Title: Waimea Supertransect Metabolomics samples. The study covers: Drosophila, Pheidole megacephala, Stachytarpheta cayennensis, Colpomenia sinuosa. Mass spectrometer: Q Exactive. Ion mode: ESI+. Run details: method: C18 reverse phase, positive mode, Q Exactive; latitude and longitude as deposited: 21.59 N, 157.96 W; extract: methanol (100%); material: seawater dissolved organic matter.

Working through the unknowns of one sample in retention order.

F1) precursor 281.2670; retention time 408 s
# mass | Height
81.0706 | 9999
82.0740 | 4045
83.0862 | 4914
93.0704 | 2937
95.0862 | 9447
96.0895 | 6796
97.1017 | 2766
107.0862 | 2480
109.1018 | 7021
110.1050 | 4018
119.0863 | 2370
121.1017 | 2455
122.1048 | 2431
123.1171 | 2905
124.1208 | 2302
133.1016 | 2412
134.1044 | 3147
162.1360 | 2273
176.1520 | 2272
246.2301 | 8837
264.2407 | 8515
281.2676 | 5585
The ion is C18H34NO+. What was isolated is the M+1 isotope of that ion.

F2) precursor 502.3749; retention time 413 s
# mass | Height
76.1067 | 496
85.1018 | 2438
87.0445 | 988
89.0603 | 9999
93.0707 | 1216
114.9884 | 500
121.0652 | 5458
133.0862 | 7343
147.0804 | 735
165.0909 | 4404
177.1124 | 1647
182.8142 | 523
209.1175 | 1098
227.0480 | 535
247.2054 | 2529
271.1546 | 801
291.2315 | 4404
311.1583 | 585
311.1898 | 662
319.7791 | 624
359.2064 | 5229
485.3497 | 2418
Tentatively CCCCCCCCCc1ccc(OCCOCCOCCOCCOCCOCCO)cc1 or a related isomer (C27H48O7, [M+NH4]+). Likely class: Benzene and substituted derivatives.
Possible structures for C27H48O7 [M+NH4]+ (probability): CCCCCCC(C)(C)c1ccc(OCCOCCOCCOCCOCCOCCO)cc1, p=21% | CCCCCCCCCc1ccc(OCCOCCOCCOCCOCCOCCO)cc1, p=14% | none of these, p=65%
Peaks: 485.3497: C27H49O7+ (NH3 lost) | 359.2064: C18H31O7+ | 271.1546: C14H23O5+ | 247.2054: C17H27O+ | 209.1175: C12H17O3+ | 165.0909: C10H13O2+ | 147.0804: C10H11O+ | 121.0652: C8H9O+ | 93.0707: C7H9+ | 87.0445: C4H7O2+ | 85.1018: C6H13+

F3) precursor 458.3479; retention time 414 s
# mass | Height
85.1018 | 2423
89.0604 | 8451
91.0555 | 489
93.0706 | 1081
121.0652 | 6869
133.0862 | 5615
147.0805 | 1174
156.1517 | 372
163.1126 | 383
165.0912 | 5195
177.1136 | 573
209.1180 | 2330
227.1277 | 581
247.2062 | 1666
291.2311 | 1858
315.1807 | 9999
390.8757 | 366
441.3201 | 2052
Tentatively CCCCCCCCCc1ccc(OCCOCCOCCOCCOCCO)cc1 or a related isomer (C25H44O6, [M+NH4]+). Likely class: Benzene and substituted derivatives.
Possible structures for C25H44O6 [M+NH4]+ (probability): CCCCCCC(C)(C)c1ccc(OCCOCCOCCOCCOCCO)cc1, p=28% | CCCCCCCCCc1ccc(OCCOCCOCCOCCOCCO)cc1, p=14% | none of these, p=58%
Peaks: 315.1807: C16H27O6+ | 247.2062: C17H27O+ | 227.1277: C12H19O4+ | 209.1180: C12H17O3+ | 165.0912: C10H13O2+ | 147.0805: C10H11O+ | 121.0652: C8H9O+ | 93.0706: C7H9+ | 91.0555: C7H7+ | 85.1018: C6H13+

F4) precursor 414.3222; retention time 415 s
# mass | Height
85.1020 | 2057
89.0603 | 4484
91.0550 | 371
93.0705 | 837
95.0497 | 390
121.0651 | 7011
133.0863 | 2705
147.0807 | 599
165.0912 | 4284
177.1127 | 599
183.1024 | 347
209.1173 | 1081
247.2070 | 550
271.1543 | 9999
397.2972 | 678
C23H44NO5+; most likely C23H40O5 as [M+NH4]+. No structure assigned.
Possible structures for C23H40O5 [M+NH4]+ (probability): CCCCCCC(C)(C)c1ccc(OCCOCCOCCOCCO)cc1, p=30% | none of these, p=70%
Peaks: 397.2972: C23H41O5+ (NH3 lost) | 271.1543: C14H23O5+ | 209.1173: C12H17O3+ | 165.0912: C10H13O2+ | 147.0807: C10H11O+ | 121.0651: C8H9O+ | 93.0705: C7H9+ | 85.1020: C6H13+

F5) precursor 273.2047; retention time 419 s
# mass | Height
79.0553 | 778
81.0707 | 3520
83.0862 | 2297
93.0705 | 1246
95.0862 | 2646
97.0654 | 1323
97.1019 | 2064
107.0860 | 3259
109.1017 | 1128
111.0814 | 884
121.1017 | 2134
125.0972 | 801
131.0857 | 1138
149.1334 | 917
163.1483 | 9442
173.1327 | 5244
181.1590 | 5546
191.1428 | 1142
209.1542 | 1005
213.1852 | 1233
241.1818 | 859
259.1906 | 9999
C15H29O4+; most likely C15H28O4 as [M+H]+. No structure assigned.
Possible structures for C15H28O4 [M+H]+ (probability): Dimethyl brassylate, COC(=O)CCCCCCCCCCCC(=O)OC, p=15% | none of these, p=85%
Peaks: 259.1906: C14H27O4+ (CH2 lost) | 241.1818: C14H25O3+ (CH4O lost) | 213.1852: C13H25O2+ (C2H4O2 lost) | 209.1542: C13H21O2+ (C2H8O2 lost) | 181.1590: C12H21O+ (C3H8O3 lost) | 173.1327: C13H17+ | 163.1483: C12H19+ | 149.1334: C11H17+ | 131.0857: C10H11+ | 125.0972: C8H13O+ | 121.1017: C9H13+ | 111.0814: C7H11O+ | 109.1017: C8H13+ | 107.0860: C8H11+ | 97.1019: C7H13+ | 97.0654: C6H9O+ | 95.0862: C7H11+ | 93.0705: C7H9+ | 83.0862: C6H11+ | 81.0707: C6H9+ | 79.0553: C6H7+

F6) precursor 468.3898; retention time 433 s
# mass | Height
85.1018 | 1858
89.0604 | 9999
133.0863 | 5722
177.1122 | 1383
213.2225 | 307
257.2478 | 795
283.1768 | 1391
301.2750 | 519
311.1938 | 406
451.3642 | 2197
C24H54NO7+; most likely C24H50O7 as [M+NH4]+. No structure assigned.
Possible structures for C24H50O7 [M+NH4]+ (probability): Hexaethylene glycol monododecyl ether, CCCCCCCCCCCCOCCOCCOCCOCCOCCOCCO, p=38% | CCCCCCCCCCC(C)OCCOCCOCCOCCOCCOCCO (in silico), p=5% | none of these, p=57%
Peaks: 451.3642: C24H51O7+ (NH3 lost) | 283.1768: C12H27O7+ | 257.2478: C16H33O2+ | 85.1018: C6H13+

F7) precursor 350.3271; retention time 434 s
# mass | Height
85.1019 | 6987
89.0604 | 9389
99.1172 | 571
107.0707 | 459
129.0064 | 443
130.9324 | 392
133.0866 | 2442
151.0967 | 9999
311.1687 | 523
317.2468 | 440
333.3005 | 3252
Tentatively 2-[2-(2-tridecoxyethoxy)ethoxy]ethanol, CCCCCCCCCCCCCOCCOCCOCCO or a related isomer (C19H40O4, [M+NH4]+).
Possible structures for C19H40O4 [M+NH4]+ (probability): 2-[2-(2-tridecoxyethoxy)ethoxy]ethanol, CCCCCCCCCCCCCOCCOCCOCCO, p=57% | none of these, p=43%
Peaks: 333.3005: C19H41O4+ (NH3 lost) | 151.0967: C6H15O4+ | 107.0707: C4H11O3+ | 99.1172: C7H15+ | 85.1019: C6H13+

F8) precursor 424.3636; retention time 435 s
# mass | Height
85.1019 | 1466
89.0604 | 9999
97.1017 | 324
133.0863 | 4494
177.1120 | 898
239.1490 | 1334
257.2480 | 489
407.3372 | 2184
[M+NH4]+ of C22H46O6; probably Laureth-5, CCCCCCCCCCCCOCCOCCOCCOCCOCCO or a near isomer.
Possible structures for C22H46O6 [M+NH4]+ (probability): Laureth-5, CCCCCCCCCCCCOCCOCCOCCOCCOCCO, p=82% | none of these, p=18%
Peaks: 407.3372: C22H47O6+ (NH3 lost) | 239.1490: C10H23O6+ | 85.1019: C6H13+

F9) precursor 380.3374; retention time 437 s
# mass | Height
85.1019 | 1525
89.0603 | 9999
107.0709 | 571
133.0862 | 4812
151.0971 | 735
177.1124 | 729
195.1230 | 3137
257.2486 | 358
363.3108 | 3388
[M+NH4]+ of C20H42O5; probably 3,6,9,12-Tetraoxatetracosan-1-ol, CCCCCCCCCCCCOCCOCCOCCOCCO or a near isomer.
Possible structures for C20H42O5 [M+NH4]+ (probability): 3,6,9,12-Tetraoxatetracosan-1-ol, CCCCCCCCCCCCOCCOCCOCCOCCO, p=83% | 2-[2-[2-[2-(3-methylundecoxy)ethoxy]ethoxy]ethoxy]ethanol, CCCCCCCCC(C)CCOCCOCCOCCOCCO, p=6% | none of these, p=11%
Peaks: 363.3108: C20H43O5+ (NH3 lost) | 195.1230: C8H19O5+ | 151.0971: C6H15O4+ | 107.0709: C4H11O3+ | 85.1019: C6H13+

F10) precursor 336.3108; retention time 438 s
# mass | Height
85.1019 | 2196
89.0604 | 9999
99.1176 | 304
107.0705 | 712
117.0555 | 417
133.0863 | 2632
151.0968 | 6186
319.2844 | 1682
[M+NH4]+ of C18H38O4; probably Triethylene Glycol Monododecyl Ether, CCCCCCCCCCCCOCCOCCOCCO or a near isomer.
Possible structures for C18H38O4 [M+NH4]+ (probability): Triethylene Glycol Monododecyl Ether, CCCCCCCCCCCCOCCOCCOCCO, p=72% | 2-[2-[2-(10-methylundecoxy)ethoxy]ethoxy]ethanol, CC(C)CCCCCCCCCOCCOCCOCCO, p=6% | 2-[2-[2-(3-methylundecoxy)ethoxy]ethoxy]ethanol, CCCCCCCCC(C)CCOCCOCCOCCO, p=5% | 2-[2-[2-(9-methylundecoxy)ethoxy]ethoxy]ethanol, CCC(C)CCCCCCCCOCCOCCOCCO, p=4% | 2-[2-[2-(5-methylundecoxy)ethoxy]ethoxy]ethanol, CCCCCCC(C)CCCCOCCOCCOCCO, p=3% | none of these, p=10%
Peaks: 319.2844: C18H39O4+ (NH3 lost) | 151.0968: C6H15O4+ | 117.0555: C5H9O3+ | 107.0705: C4H11O3+ | 85.1019: C6H13+

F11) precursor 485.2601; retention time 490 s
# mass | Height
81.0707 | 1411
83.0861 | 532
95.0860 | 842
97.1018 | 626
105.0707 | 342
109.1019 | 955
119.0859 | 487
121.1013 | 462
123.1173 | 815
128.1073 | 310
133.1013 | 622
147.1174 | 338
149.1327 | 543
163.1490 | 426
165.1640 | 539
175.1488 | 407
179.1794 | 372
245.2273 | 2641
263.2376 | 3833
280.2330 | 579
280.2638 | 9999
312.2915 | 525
Fragments with one fitting formula: 165.1640 C12H21+, 149.1327 C11H17+, 133.1013 C10H13+, 123.1173 C9H15+, 109.1019 C8H13+, 97.1018 C7H13+, 95.0860 C7H11+, 83.0861 C6H11+, 81.0707 C6H9+.

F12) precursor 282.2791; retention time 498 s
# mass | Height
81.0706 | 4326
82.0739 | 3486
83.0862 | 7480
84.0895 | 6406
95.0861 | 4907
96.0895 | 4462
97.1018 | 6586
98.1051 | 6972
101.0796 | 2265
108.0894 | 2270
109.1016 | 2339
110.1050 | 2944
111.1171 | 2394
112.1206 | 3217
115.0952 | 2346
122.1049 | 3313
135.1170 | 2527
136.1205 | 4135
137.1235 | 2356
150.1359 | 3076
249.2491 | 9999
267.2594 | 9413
The ion is C18H36NO+. Much of the strong signal is not assigned to this ion.

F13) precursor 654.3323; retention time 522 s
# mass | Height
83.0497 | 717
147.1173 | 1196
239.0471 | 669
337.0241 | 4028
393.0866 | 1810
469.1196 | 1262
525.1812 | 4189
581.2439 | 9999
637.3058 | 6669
[M+NH4]+ of C33H50O8P2; best candidate, uncertain: CC(C)(C)c1ccc(OP2(=O)OCC3(CO2)COP(=O)(Oc2ccc(C(C)(C)C)cc2C(C)(C)C)OC3)c(C(C)(C)C)c1.
Possible structures for C33H50O8P2 [M+NH4]+ (probability): CC(C)(C)c1ccc(OP2(=O)OCC3(CO2)COP(=O)(Oc2ccc(C(C)(C)C)cc2C(C)(C)C)OC3)c(C(C)(C)C)c1, p=66% | none of these, p=34%
Peaks: 637.3058: C33H51O8P2+ (NH3 lost) | 581.2439: C29H43O8P2+ (C4H11N lost) | 525.1812: C25H35O8P2+ | 469.1196: C21H27O8P2+ | 393.0866: C15H23O8P2+ | 337.0241: C11H15O8P2+ | 239.0471: C11H12O4P+ | 147.1173: C11H15+ | 83.0497: C5H7O+

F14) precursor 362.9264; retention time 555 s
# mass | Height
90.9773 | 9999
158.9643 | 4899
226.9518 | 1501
Likely salt cluster ion: C5H5O10Na6+.

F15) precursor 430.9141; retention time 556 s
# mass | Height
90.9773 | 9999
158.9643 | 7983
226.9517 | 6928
Likely salt cluster ion: C6H6O12Na7+.
